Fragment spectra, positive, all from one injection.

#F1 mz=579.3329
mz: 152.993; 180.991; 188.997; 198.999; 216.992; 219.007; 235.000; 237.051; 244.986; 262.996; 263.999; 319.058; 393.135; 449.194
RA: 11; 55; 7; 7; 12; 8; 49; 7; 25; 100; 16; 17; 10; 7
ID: Ion formula probably C28H52O10P+. Observed at 8.7 min.

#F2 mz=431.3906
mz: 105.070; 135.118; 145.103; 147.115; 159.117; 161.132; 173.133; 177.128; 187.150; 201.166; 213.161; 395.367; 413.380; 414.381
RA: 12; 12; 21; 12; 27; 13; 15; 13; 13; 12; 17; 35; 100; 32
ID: C29H51O2+; most likely C29H50O2 as [M+H]+. No structure assigned. Likely class: Steroids and steroid derivatives. Confidence 0.86. Observed at 9.2 min.
Assigned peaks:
105.070 C8H9+
159.117 C12H15+
161.132 C12H17+
173.133 C13H17+
177.128 C12H17O+
395.367 C29H47+ (2 H2O lost)
413.380 C29H49O+ (H2O lost)
Structure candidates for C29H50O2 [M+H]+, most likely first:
0.22 Stigmast-4-ene-3,6-diol, CCC(CCC(C)C1CCC2C3CC(O)C4=CC(O)CCC4(C)C3CCC12C)C(C)C
0.07 CCC(CCC(C)C1CCC2C3C=CC4(O)CC(O)CCC4(C)C3CCC12C)C(C)C
0.04 CCC(CCC(C)C1CCC2C3CC4OC45CC(O)CCC5(C)C3CCC12C)C(C)C
0.03 CC(C)CCCC(C)C1CCC2C3CC=C4C(C)(C)C(O)C(O)CC4(C)C3CCC12C
0.64 other

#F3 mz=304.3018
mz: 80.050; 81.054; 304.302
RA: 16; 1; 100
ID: Cetylpyridinium, CCCCCCCCCCCCCCCC[n+]1ccccc1 or a close isomer (C21H38N, [M]+). Likely class: Pyridines and derivatives. Confidence 0.97. Observed at 8.0 min.
Assigned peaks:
80.050 C5H6N+
304.302 precursor
Structure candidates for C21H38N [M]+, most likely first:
0.97 Cetylpyridinium, CCCCCCCCCCCCCCCC[n+]1ccccc1
0.03 other

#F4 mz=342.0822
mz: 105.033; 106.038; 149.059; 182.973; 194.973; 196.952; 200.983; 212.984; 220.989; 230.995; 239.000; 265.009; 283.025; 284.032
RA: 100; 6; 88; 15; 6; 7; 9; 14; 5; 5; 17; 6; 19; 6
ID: Likely calcium adduct ion: CaC17H19N2OCl+. Confidence 0.55. Observed at 6.5 min.

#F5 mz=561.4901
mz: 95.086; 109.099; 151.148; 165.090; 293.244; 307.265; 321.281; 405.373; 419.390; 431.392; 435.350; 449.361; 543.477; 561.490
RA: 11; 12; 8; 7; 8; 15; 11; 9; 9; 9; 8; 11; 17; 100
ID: Ion formula probably C36H65O4+. Observed at 7.4 min.

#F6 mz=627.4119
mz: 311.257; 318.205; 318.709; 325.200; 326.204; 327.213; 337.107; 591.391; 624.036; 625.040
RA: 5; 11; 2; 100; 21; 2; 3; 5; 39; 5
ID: Ion formula probably C32H60NaO10+. A better scan would help confirm this. Confidence 0.84. Observed at 7.9 min.

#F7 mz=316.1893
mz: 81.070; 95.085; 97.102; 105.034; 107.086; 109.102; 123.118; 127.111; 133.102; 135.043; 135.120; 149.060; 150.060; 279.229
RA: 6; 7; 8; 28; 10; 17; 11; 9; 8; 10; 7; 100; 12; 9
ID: Ion formula probably C19H26NO3+. Confidence 0.74. Observed at 6.7 min.
Assigned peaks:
81.070 C6H9+
95.085 C7H11+
97.102 C7H13+
105.034 C7H5O+
107.086 C8H11+
109.102 C8H13+
123.118 C9H15+ (C10H11NO3 lost)
127.111 C8H15O+ (C11H11NO2 lost)
133.102 C10H13+ (C9H13NO3 lost)
149.060 C9H9O2+ (C10H17NO lost)
Structure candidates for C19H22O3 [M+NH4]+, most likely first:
0.41 2-(4-tert-butylphenoxy)ethyl benzoate, CC(C)(C)c1ccc(OCCOC(=O)c2ccccc2)cc1
0.59 other

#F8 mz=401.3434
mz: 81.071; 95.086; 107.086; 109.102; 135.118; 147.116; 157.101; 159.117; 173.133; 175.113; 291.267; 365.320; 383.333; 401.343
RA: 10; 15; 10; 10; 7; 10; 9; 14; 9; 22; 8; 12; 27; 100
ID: C27H45O2+; most likely C27H44O2 as [M+H]+. No structure assigned. A better scan would help confirm this. Confidence 0.79. Observed at 9.4 min.
Assigned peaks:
95.086 C7H11+
107.086 C8H11+
109.102 C8H13+
147.116 C11H15+
157.101 C12H13+
159.117 C12H15+
173.133 C13H17+
175.113 C12H15O+
291.267 C20H35O+ (C7H10O lost)
365.320 C27H41+ (2 H2O lost)
383.333 C27H43O+ (H2O lost)
401.343 precursor
Structure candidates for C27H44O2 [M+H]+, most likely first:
0.35 7-Oxocholesterol, CC(C)CCCC(C)C1CCC2C3C(=O)C=C4CC(O)CCC4(C)C3CCC12C
0.10 CC(CO)CCCC(C)C1CCC2C3=CC(=O)C4CCCCC4(C)C3CCC21C
0.07 cholesta-5,7-dien-3beta,25-diol, CC(CCCC(C)(C)O)C1CCC2C3=CC=C4CC(O)CCC4(C)C3CCC21C
0.07 CC(C)CCCC(C)C1CCC2C3C(C=O)=C4CC(O)CCC4(C)C3CCC12C
0.04 CC(CO)CCCC(C)C1CCC2C3C(=O)C=C4CCCCC4(C)C3CCC12C
0.37 other

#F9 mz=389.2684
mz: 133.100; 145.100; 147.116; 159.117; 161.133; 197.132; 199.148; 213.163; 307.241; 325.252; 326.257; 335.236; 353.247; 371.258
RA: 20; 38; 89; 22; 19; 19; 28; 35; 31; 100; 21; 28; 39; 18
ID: Tentatively 3,12-Diketocholanic acid, CC(CCC(=O)O)C1CCC2C3CCC4CC(=O)CCC4(C)C3CC(=O)C12C (C24H36O4, [M+H]+). Confidence 0.69. Observed at 6.2 min.
Assigned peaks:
133.100 C10H13+
145.100 C11H13+
147.116 C11H15+
159.117 C12H15+
161.133 C12H17+
197.132 C15H17+ (C9H20O4 lost)
199.148 C15H19+ (C9H18O4 lost)
213.163 C16H21+ (C8H16O4 lost)
307.241 C23H31+ (CH6O4 lost)
325.252 C23H33O+ (CH2O2 + H2O lost)
335.236 C24H31O+ (3 H2O lost)
353.247 C24H33O2+ (2 H2O lost)
371.258 C24H35O3+ (H2O lost)
Structure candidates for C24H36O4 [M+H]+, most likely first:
0.69 3,12-Diketocholanic acid, CC(CCC(=O)O)C1CCC2C3CCC4CC(=O)CCC4(C)C3CC(=O)C12C
0.03 7,12-Dioxo-5beta-cholan-24-oic acid, CC(CCC(=O)O)C1CCC2C3C(=O)CC4CCCCC4(C)C3CC(=O)C12C
0.28 other

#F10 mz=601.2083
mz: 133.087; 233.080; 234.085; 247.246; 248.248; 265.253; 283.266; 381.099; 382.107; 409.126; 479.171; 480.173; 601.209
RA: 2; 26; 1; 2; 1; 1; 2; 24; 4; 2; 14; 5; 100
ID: Ion formula probably C32H34NaO10+. This ion alone may not settle the call. Confidence 0.51. Observed at 7.7 min.
Assigned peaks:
233.080 C13H13O4+
381.099 C21H17O7+
382.107 C21H18O7+•
601.209 precursor

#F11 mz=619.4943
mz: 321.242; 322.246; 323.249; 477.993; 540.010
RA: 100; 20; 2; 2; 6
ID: Ion formula probably C36H68NaO6+. Confidence 0.82. Observed at 7.8 min.

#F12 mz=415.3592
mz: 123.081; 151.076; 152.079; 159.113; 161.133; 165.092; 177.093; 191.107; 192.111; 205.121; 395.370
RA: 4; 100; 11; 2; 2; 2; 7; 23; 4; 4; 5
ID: C28H47O2+; most likely C28H46O2 as [M+H]+. No structure assigned. Likely class: Prenol lipids. Confidence 0.70. Observed at 9.1 min.
Assigned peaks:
123.081 C8H11O+
151.076 C9H11O2+
191.107 C12H15O2+
205.121 C13H17O2+
Structure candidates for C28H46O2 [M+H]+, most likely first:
0.16 CC(C)=CCCC(C)CCCC(C)CCCC1(C)CCc2cc(O)c(C)c(C)c2O1
0.13 CC(C)=CCCC(C)CCCC(C)CCCC1(C)CCc2c(C)c(O)cc(C)c2O1
0.71 other

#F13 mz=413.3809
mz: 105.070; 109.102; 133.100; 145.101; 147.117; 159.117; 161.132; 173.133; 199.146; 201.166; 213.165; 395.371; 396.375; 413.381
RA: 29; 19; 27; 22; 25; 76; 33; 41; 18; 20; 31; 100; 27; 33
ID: Composition C29H49O+; not identified further. Likely class: Steroids and steroid derivatives. Confidence 0.99. Observed at 8.0 min.
Assigned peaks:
105.070 C8H9+
109.102 C8H13+
145.101 C11H13+
147.117 C11H15+
159.117 C12H15+
161.132 C12H17+
173.133 C13H17+
213.165 C16H21+
413.381 precursor

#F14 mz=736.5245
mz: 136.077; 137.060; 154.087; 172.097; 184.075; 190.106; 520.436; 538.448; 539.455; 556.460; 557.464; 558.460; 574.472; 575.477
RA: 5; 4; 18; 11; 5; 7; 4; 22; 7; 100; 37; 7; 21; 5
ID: C38H74NO12+; most likely C38H73NO12 as [M+H]+. No structure assigned. Confidence 0.81. Observed at 8.7 min.
Assigned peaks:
154.087 C8H12NO2+
172.097 C8H14NO3+
184.075 C12H10NO+
190.106 C8H16NO4+
538.448 C32H60NO5+ (C6H14O7 lost)
556.460 C32H62NO6+ (C6H12O6 lost)
574.472 C32H64NO7+ (C6H10O5 lost)
Structure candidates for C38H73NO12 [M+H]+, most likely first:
0.13 CCCCCCCCCCCCCCCCCCCCCCC(O)C(=O)NC(COC1OC(CO)C(O)C(O)C1O)C(O)C(O)CCCC(=O)O (in silico)
0.87 other

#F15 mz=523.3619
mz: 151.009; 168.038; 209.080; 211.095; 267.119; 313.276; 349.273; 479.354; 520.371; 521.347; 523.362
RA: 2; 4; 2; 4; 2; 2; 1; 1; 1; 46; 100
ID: Ion formula probably C28H52NaO7+. A better scan would help confirm this. Observed at 9.1 min.

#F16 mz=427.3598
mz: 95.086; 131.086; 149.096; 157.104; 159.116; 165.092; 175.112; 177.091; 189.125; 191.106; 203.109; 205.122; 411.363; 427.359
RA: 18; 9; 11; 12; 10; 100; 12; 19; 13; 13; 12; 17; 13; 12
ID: Ion formula probably C29H47O2+. Confidence 0.54. Observed at 8.7 min.
Assigned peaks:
95.086 C7H11+
131.086 C10H11+
149.096 C10H13O+
165.092 C10H13O2+
175.112 C12H15O+
177.091 C11H13O2+
191.106 C12H15O2+
205.122 C13H17O2+
427.359 precursor

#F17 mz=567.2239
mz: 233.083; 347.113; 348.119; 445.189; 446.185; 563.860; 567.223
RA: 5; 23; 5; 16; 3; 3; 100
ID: C29H36NaO10+; most likely C29H36O10 as [M+Na]+. No structure assigned. A better scan would help confirm this. Confidence 0.76. Observed at 7.5 min.
Assigned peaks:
445.189 C24H29O8+ (C5H7NaO2 lost)
567.223 precursor

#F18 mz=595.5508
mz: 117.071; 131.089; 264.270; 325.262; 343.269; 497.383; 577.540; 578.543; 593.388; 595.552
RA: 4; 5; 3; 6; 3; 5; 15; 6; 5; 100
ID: Precursor loses H2O to 577.540. Small ions: 117.071 C9H9+. Observed at 9.0 min.

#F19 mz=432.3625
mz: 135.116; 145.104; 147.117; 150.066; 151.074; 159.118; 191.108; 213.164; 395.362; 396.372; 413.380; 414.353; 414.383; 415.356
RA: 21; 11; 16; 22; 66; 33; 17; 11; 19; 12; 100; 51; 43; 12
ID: Precursor loses H2O to 414.353. Small ions: 159.118 C12H15+, 147.117 C11H15+. Observed at 9.1 min.

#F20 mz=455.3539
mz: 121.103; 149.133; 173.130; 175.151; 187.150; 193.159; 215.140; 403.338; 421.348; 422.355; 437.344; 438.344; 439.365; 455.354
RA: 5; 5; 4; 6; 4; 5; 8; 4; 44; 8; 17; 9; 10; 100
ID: C30H47O3+; most likely C30H46O3 as [M+H]+. No structure assigned. Observed at 8.5 min.

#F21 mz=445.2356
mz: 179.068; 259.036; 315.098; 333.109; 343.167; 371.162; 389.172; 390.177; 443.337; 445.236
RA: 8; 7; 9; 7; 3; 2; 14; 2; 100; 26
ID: Ion formula probably C20H39NaO7P+. Much of the strong signal is not assigned to this ion. Observed at 7.9 min.

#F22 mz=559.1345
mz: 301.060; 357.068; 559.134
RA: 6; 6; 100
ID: Likely siloxane background ion. A better scan would help confirm this. Confidence 0.93. Observed at 8.9 min.

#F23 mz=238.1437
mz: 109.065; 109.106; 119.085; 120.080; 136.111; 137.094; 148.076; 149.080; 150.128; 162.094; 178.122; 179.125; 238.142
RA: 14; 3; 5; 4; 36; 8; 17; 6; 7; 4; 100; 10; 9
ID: C13H20NO3+; most likely C13H19NO3 as [M+H]+. No structure assigned. Confidence 0.85. Observed at 5.4 min.
Assigned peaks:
109.065 C7H9O+ (C6H11NO2 lost)
119.085 C9H11+ (C4H9NO3 lost)
120.080 C8H10N+ (C5H10O3 lost)
136.111 C9H14N+ (C4H6O3 lost)
148.076 C9H10NO+ (C4H10O2 lost)
150.128 C10H16N+ (C3H4O3 lost)
178.122 C11H16NO+ (C2H4O2 lost)
238.142 precursor

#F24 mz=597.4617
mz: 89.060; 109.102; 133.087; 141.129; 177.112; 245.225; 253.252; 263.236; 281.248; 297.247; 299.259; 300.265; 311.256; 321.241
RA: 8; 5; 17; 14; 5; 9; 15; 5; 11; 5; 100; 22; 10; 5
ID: Tentative formulas, best first: C31H65O10+ 0.12; C30H66N2O7P+ 0.09. Small ions: 133.087 C6H13O3+, 89.060 C4H9O2+. Possible markers: 133.087 (polyethylene glycol unit). Observed at 7.8 min.

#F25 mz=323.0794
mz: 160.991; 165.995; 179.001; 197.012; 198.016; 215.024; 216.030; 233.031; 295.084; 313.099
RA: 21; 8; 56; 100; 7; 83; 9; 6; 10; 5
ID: Likely metal adduct ion. Confidence 0.58. Observed at 5.1 min.

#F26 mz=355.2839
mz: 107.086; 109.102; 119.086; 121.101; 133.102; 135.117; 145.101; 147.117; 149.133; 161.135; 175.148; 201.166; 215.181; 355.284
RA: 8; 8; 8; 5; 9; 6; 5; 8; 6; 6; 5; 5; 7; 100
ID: Ion formula probably C21H39O4+. Confidence 0.62. Observed at 7.9 min.
Assigned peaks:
107.086 C8H11+
109.102 C8H13+
119.086 C9H11+
121.101 C9H13+
133.102 C10H13+
135.117 C10H15+
145.101 C11H13+
147.117 C11H15+
149.133 C11H17+
175.148 C13H19+ (C8H20O4 lost)
355.284 precursor

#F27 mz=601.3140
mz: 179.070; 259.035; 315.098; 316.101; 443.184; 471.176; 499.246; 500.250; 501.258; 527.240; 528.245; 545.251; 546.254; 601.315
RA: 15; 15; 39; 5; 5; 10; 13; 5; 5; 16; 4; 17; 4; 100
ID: C28H51NaO10P+; most likely C28H51O10P as [M+Na]+. No structure assigned. Confidence 0.85. Observed at 8.7 min.
Assigned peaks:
179.070 C10H11O3+
259.035 C8H13NaO6P+
443.184 C19H33NaO8P+ (C9H18O2 lost)
471.176 C20H33NaO9P+ (C8H18O lost)
527.240 C24H41NaO9P+ (C4H10O lost)
545.251 C24H43NaO10P+ (C4H8 lost)
601.315 precursor

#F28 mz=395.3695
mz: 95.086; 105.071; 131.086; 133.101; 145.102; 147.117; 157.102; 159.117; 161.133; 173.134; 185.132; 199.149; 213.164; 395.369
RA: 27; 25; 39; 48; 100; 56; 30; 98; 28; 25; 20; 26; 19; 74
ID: Ion formula probably C29H47+. Likely class: Steroids and steroid derivatives. Confidence 0.88. Observed at 8.3 min.
Assigned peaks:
95.086 C7H11+
131.086 C10H11+
133.101 C10H13+
145.102 C11H13+
147.117 C11H15+
157.102 C12H13+
159.117 C12H15+
161.133 C12H17+
185.132 C14H17+
199.149 C15H19+ (C14H28 lost)
213.164 C16H21+ (C13H26 lost)
395.369 precursor
Structure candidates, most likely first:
0.19 Ikshusterol, CCC(CCC(C)C1CCC2C3C(O)C=C4CC(O)CCC4(C)C3CCC12C)C(C)C as [M+H-2H2O]+
0.04 Stigmast-4-ene-3,6-diol, CCC(CCC(C)C1CCC2C3CC(O)C4=CC(O)CCC4(C)C3CCC12C)C(C)C as [M+H-2H2O]+
0.04 CCC(CCC(C)C1CCC2C3C=CC4=CC=CCC4(C)C3CCC12C)C(C)C as [M+H]+
0.73 other

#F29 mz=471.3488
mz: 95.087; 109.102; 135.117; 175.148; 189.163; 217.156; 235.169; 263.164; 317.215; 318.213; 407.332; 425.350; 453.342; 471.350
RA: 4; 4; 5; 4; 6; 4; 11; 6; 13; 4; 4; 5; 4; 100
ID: Composition C30H47O4+; not identified further. Observed at 7.3 min.

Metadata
Sample origin: Homo sapiens
MS platform: maXis
Study design: Untargeted LC-MS/MS metabolomics of human fecal samples extracted with methanol.
Preparation in this study: Standard methanol extraction of feces; C18 reversed-phase UHPLC; Bruker maXis Impact Q-TOF, positive mode LC-MS/MS.
Run details: method: C18 RP-UHPLC, positive mode, maXis Impact; extract: methanol; material: feces
Data set: DDW fecal samples
Tags: human, fecal
